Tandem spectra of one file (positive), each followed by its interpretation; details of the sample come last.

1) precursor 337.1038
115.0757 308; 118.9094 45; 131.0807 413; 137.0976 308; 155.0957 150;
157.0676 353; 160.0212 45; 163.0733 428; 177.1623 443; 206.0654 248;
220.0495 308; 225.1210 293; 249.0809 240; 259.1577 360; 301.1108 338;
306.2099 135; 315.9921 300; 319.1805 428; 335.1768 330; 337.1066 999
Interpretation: Best ion formula, uncertain: C18H18NaO5+. This ion alone may not settle the call. Some main peaks are unassigned, so the spectrum may be mixed. Eluted at 3.6 min.

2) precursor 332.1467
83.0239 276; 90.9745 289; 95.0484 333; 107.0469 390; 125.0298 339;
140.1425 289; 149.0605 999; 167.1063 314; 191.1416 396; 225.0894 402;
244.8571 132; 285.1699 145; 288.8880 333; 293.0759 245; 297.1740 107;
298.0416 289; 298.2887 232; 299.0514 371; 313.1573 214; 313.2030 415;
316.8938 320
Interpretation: Best ion formula, uncertain: C18H22NO5+. This scan alone may not settle the call. Eluted at 3.6 min.

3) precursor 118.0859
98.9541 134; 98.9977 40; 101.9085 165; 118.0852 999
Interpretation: Best ion formula, uncertain: C5H12NO2+. Eluted at 3.7 min.

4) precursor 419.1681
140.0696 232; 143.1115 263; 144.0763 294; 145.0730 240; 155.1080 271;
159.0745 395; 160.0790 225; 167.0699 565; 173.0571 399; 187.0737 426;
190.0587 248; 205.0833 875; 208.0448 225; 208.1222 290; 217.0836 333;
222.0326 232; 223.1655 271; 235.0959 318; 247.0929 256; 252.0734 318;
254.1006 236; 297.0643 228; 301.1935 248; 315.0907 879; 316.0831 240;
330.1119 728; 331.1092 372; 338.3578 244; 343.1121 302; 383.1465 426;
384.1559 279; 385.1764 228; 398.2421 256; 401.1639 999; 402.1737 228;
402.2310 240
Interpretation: The ion is C22H27O8+. This scan alone may not settle the call. Some main peaks are unassigned, so the spectrum may be mixed. Eluted at 3.8 min.

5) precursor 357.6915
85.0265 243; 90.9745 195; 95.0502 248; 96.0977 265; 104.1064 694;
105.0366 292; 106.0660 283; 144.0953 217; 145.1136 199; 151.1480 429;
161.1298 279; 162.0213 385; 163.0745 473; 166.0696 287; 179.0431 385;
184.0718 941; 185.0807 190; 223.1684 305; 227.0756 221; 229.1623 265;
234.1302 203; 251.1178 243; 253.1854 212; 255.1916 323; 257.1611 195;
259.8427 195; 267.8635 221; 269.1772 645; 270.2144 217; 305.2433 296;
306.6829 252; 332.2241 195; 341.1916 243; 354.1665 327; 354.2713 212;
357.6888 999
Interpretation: By mass alone: 151.1480 C11H19+, 106.0660 C7H8N+, 104.1064 C5H14NO+, 95.0502 C6H7O+. Commonly read as 104.1064 (choline), though other structures fit. Eluted at 4.0 min.

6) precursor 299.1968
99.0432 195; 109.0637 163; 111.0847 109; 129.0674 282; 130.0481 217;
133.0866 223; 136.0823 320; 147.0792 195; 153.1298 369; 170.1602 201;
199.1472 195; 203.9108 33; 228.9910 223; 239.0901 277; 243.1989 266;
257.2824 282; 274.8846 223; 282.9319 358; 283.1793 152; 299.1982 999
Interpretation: The ion is C15H27N2O4+. This scan alone may not settle the call. Some main peaks are unassigned, so the spectrum may be mixed. Eluted at 4.1 min.

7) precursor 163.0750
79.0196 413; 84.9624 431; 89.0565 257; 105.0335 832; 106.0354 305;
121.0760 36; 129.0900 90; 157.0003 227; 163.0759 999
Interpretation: The ion is C10H11O2+. This scan alone may not settle the call. Eluted at 4.2 min.

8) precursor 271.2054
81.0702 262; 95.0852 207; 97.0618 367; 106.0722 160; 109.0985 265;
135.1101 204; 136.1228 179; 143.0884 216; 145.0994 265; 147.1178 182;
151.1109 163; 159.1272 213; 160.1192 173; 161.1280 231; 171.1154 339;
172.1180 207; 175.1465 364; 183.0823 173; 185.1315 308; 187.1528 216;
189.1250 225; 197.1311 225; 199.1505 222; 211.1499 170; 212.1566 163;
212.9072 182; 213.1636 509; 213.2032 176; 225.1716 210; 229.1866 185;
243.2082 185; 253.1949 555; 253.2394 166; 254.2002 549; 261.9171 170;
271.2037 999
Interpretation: The ion is C19H27O+. Some main peaks are unassigned, so the spectrum may be mixed. Eluted at 4.2 min.

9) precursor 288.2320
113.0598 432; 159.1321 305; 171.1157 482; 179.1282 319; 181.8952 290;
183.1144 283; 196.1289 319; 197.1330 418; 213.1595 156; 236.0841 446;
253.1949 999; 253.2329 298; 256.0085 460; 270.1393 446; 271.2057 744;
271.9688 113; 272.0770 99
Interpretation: The ion is C19H30NO+. Some main peaks are unassigned, so the spectrum may be mixed. Eluted at 4.2 min.

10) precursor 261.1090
117.0545 292 "C5H9O3+ loss of C8H9NaO"; 146.1212 22; 165.0951 195; 191.0015 45; 261.1111 999 "C13H18NaO4+ (precursor)"
Interpretation: Ion C13H18NaO4+, likely [M+Na]+ of C13H18O4; structure open. This ion alone may not settle the call. Estimated probability 0.84. Eluted at 4.3 min.

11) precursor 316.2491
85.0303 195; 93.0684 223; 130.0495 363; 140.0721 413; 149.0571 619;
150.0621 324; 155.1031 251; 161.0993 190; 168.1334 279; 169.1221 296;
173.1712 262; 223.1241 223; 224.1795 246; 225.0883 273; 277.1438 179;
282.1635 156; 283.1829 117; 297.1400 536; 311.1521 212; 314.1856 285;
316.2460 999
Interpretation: Best ion formula, uncertain: C17H34NO4+. This scan alone may not settle the call. Some main peaks are unassigned, so the spectrum may be mixed. Eluted at 4.3 min.

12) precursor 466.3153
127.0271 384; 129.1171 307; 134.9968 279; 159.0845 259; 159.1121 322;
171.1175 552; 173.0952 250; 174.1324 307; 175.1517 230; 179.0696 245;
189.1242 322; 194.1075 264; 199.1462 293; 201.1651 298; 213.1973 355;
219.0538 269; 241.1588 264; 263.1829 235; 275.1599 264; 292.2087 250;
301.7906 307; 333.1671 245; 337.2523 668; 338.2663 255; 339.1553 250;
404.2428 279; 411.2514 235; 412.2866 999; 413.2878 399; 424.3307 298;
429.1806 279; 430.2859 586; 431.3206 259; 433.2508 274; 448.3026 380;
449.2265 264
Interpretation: Best ion formula, uncertain: C26H44NO6+. Some main peaks are unassigned, so the spectrum may be mixed. Eluted at 4.4 min.

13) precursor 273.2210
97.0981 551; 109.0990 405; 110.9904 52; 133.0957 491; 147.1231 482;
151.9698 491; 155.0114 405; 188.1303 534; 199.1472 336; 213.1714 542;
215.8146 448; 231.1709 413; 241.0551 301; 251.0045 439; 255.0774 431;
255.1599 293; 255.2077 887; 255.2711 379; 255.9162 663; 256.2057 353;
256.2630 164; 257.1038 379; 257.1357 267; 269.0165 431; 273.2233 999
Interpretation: The ion is C19H29O+. This scan alone may not settle the call. Some main peaks are unassigned, so the spectrum may be mixed. Eluted at 4.4 min.

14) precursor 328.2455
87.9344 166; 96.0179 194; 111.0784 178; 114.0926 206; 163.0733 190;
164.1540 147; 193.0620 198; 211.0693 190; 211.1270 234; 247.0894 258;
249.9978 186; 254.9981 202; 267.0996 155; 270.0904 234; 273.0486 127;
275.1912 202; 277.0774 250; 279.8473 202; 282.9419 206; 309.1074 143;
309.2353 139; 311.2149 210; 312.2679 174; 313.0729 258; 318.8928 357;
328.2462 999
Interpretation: Best ion formula, uncertain: C18H34NO4+. This scan alone may not settle the call. Some main peaks are unassigned, so the spectrum may be mixed. Eluted at 4.5 min.

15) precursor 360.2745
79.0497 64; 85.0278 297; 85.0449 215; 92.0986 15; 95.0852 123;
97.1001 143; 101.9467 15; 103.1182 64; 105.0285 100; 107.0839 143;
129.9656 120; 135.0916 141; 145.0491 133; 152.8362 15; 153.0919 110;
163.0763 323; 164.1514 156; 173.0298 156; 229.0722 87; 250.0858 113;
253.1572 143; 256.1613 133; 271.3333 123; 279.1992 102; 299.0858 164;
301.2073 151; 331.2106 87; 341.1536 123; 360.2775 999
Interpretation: Best ion formula, uncertain: C19H38NO5+. Eluted at 4.5 min.

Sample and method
Species: Homo sapiens
MS platform: maXis
Time: week 9
Material: skin swab, Armpit
Treatment: personal products resumed
Clinical group: healthy
Method: C18 positive ESI, maXis Q-TOF
Dataset: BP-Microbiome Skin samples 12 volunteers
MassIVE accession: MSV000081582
